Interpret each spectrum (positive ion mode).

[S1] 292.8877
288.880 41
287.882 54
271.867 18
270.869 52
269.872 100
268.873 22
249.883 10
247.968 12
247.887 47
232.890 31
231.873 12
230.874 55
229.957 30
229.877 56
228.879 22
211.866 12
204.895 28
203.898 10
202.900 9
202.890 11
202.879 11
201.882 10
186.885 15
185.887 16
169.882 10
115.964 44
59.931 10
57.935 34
Likely inorganic or metal-containing ion. (p = 0.80). Retention 8.4 min.

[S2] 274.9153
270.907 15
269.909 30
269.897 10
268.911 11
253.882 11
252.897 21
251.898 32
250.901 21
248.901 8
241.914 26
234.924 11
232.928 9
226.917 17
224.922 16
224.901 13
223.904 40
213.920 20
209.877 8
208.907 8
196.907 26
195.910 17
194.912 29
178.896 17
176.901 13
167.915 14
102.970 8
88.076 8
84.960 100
Likely inorganic or metal-containing ion. (p = 0.80). Retention 8.4 min.

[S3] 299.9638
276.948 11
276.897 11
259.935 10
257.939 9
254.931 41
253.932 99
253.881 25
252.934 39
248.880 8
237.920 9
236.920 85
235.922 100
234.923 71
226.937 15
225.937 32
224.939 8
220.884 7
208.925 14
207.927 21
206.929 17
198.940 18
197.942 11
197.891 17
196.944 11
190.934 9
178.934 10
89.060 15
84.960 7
Likely inorganic or metal-containing ion. (p = 0.80). Retention 8.4 min.

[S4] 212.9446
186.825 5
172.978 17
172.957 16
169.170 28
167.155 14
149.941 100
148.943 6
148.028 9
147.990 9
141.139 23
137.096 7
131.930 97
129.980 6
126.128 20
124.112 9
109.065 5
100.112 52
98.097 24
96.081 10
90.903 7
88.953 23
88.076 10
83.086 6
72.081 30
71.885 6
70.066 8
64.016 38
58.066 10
Formula: undetermined. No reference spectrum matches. Retention 8.4 min.

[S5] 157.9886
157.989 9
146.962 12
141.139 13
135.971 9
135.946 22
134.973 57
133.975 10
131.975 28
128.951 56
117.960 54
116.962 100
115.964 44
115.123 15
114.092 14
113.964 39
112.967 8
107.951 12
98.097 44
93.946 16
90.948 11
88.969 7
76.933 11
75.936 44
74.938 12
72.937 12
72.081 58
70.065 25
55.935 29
Likely inorganic or metal-containing ion. (p = 0.80). Retention 8.4 min.

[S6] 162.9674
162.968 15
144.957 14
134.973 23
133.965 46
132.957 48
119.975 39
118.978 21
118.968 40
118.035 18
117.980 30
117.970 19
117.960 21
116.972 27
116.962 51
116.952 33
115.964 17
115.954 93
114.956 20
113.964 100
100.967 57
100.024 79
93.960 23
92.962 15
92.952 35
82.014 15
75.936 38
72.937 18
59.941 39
Likely inorganic or metal-containing ion. (p = 0.65). Retention 8.4 min.

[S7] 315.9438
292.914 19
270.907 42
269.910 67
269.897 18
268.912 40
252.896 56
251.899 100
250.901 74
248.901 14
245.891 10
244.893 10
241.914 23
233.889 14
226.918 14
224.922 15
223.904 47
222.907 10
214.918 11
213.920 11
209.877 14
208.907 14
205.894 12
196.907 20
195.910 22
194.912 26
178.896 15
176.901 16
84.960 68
Likely inorganic or metal-containing ion. (p = 0.80). Retention 8.4 min.

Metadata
Mass spectrometer: Q Exactive
Run type: blank
Title: U19 T1000 Serum Untargeted Metabolomics
MassIVE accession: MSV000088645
